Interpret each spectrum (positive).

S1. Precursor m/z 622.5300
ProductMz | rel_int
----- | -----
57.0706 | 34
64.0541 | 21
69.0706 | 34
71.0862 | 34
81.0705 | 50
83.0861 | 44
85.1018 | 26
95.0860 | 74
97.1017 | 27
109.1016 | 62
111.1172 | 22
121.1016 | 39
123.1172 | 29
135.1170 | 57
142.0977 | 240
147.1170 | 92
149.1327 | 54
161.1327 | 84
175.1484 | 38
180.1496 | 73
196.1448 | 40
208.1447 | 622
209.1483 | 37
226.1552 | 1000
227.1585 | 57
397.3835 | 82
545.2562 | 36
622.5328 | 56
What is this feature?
Low-mass fragments fit 161.1327 C12H17+, 147.1170 C11H15+, 142.0977 C6H12N3O+, 109.1016 C8H13+, 95.0860 C7H11+. Elutes at 7.9 min.

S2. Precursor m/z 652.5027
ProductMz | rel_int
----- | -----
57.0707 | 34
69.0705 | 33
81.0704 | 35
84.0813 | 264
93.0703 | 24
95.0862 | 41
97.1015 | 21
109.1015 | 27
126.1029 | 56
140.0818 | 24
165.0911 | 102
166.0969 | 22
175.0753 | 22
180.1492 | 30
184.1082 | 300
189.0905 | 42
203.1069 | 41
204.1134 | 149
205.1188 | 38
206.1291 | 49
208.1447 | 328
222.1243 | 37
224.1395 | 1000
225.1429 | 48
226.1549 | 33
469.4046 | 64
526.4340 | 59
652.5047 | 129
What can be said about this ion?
Low-mass fragments fit 84.0813 C5H10N+. Commonly read as 84.0813 (lysine or pipecolate immonium), though other structures fit. Elutes at 7.9 min.

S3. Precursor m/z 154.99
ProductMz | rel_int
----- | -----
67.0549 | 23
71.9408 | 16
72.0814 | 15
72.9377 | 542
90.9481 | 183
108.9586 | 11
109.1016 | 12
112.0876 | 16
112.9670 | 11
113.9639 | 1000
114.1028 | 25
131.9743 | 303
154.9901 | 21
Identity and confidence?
Reads as inorganic or metal-containing ion. (p = 0.80). Elutes at 7.8 min.

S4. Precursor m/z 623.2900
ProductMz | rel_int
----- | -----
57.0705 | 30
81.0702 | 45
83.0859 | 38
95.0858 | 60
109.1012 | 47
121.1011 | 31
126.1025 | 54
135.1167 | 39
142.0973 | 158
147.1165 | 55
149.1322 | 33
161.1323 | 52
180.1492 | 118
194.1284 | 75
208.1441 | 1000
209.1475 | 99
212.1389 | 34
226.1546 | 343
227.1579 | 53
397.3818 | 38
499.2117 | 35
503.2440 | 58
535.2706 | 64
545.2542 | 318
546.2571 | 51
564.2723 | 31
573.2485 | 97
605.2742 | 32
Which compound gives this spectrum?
Low-mass fragments fit 161.1323 C12H17+, 147.1165 C11H15+, 142.0973 C6H12N3O+, 95.0858 C7H11+. Elutes at 7.8 min.

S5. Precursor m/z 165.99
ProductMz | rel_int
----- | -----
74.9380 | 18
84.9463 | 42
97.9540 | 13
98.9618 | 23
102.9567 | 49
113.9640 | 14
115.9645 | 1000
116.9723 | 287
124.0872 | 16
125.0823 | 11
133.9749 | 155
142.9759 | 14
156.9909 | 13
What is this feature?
Reads as inorganic or metal-containing ion. (p = 0.80). Elutes at 7.9 min.

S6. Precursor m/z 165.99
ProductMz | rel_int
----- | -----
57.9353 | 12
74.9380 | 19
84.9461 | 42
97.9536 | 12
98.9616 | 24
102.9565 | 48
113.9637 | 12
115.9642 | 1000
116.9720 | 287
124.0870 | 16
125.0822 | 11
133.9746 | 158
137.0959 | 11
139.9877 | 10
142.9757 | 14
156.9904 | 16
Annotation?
Reads as inorganic or metal-containing ion. (p = 0.80). Elutes at 7.9 min.

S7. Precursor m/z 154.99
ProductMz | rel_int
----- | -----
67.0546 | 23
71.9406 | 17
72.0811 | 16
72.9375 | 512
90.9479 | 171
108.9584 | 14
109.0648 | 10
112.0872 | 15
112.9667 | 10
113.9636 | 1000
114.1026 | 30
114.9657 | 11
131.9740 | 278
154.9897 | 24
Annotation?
Reads as inorganic or metal-containing ion. (p = 0.80). Elutes at 7.9 min.

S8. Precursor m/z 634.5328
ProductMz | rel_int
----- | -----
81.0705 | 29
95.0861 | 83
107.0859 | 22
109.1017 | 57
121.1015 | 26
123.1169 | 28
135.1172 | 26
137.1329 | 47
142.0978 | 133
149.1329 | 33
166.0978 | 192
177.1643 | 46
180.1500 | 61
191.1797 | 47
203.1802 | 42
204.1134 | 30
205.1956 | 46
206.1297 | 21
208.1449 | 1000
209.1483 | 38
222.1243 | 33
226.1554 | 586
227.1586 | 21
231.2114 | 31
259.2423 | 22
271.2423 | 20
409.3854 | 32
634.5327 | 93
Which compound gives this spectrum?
Low-mass fragments fit 166.0978 C8H12N3O+, 142.0978 C6H12N3O+, 109.1017 C8H13+, 95.0861 C7H11+. Elutes at 7.9 min.

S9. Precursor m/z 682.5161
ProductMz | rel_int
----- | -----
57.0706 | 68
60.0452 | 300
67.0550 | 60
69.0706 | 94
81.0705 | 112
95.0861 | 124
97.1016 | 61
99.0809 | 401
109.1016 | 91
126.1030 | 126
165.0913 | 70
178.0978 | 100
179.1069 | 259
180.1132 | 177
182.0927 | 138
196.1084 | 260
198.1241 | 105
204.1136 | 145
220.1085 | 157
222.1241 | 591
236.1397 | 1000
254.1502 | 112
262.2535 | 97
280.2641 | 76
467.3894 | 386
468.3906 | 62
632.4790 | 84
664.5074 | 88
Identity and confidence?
Low-mass fragments fit 99.0809 C6H11O+, 95.0861 C7H11+, 81.0705 C6H9+, 69.0706 C5H9+, 60.0452 C2H6NO+. Elutes at 7.9 min.

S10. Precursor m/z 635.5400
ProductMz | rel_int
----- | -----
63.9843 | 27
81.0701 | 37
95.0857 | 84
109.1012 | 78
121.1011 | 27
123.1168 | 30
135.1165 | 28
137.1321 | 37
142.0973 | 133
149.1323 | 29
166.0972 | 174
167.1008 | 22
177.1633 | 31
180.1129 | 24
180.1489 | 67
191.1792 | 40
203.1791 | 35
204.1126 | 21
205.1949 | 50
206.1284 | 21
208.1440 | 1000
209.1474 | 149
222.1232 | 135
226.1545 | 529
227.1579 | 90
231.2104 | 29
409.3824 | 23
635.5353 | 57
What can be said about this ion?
Low-mass fragments fit 166.0972 C8H12N3O+, 142.0973 C6H12N3O+, 109.1012 C8H13+, 95.0857 C7H11+. Elutes at 7.9 min.

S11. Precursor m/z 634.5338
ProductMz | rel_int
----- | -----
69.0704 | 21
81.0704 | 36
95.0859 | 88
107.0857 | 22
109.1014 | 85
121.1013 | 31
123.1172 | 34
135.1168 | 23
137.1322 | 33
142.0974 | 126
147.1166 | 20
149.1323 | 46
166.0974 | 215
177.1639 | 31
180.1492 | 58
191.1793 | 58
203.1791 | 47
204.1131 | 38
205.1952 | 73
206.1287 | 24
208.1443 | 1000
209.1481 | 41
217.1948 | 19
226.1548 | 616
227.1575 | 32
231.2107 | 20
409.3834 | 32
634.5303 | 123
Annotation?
Low-mass fragments fit 166.0974 C8H12N3O+, 142.0974 C6H12N3O+, 109.1014 C8H13+, 95.0859 C7H11+. Elutes at 7.9 min.

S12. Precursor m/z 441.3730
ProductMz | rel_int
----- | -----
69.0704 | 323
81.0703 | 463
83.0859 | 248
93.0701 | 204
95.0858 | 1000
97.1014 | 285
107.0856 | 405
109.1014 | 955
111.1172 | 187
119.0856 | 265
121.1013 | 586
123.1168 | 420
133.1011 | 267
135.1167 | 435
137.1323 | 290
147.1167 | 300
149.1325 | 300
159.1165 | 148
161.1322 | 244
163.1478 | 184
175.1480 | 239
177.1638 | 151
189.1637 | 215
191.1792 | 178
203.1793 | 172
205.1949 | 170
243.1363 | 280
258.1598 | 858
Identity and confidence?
Low-mass fragments fit 135.1167 C10H15+, 121.1013 C9H13+, 109.1014 C8H13+, 95.0858 C7H11+, 81.0703 C6H9+. Elutes at 7.9 min.

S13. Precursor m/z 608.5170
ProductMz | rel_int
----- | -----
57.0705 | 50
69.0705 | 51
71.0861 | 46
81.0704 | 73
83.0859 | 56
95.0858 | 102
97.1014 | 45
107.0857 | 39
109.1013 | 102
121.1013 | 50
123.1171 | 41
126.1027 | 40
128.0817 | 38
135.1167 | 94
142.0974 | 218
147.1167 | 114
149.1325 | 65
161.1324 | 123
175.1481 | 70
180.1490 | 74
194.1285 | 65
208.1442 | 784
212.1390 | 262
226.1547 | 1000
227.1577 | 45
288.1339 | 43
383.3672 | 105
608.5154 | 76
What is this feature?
Low-mass fragments fit 161.1324 C12H17+, 147.1167 C11H15+, 142.0974 C6H12N3O+, 109.1013 C8H13+, 95.0858 C7H11+. Elutes at 7.9 min.

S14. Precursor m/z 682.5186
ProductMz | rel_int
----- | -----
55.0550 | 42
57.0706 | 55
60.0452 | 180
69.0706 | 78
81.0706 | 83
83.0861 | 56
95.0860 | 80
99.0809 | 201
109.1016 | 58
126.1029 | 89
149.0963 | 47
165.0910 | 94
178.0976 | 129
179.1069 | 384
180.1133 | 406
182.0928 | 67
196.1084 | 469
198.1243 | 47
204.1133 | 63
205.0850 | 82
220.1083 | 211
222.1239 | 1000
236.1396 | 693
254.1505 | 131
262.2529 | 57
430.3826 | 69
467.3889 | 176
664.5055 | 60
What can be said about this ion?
Low-mass fragments fit 99.0809 C6H11O+, 95.0860 C7H11+, 81.0706 C6H9+, 69.0706 C5H9+, 60.0452 C2H6NO+. Elutes at 7.9 min.

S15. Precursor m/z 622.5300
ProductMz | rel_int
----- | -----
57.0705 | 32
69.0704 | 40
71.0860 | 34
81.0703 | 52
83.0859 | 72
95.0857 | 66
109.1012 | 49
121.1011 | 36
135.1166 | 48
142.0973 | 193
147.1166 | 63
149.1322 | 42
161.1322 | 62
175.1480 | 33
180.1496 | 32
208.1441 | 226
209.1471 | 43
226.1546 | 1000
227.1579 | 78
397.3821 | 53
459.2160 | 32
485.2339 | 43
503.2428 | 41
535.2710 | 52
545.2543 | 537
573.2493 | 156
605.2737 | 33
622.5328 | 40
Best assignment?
Low-mass fragments fit 161.1322 C12H17+, 147.1166 C11H15+, 142.0973 C6H12N3O+, 95.0857 C7H11+, 83.0859 C6H11+. Elutes at 7.9 min.

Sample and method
Source: Euphorbiaceae
Mass spectrometer: Q-Exactive Plus
Preparation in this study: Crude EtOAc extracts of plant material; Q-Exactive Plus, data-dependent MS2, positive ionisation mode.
Setting: New Caledonia
Method: Q-Exactive Plus, ddMS2, positive mode
Extract: ethyl acetate
Material: plant crude extract
Project: New Caledonian Euphorbiaceae part1
Keywords: euphorbiaceae, new-caledonia
